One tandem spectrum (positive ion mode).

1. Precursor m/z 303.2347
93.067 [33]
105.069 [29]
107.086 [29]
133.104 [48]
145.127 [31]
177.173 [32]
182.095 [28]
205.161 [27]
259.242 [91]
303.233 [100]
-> Tentative composition C20H31O2+. Much of the strong signal is not assigned to this ion. Observed at 8.3 min.

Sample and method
Source: Cyanobacteria
Mass spectrometer: maXis
This injection: method: maXis instrument
Dataset: Cyanobacterial collection Plate31
Accession: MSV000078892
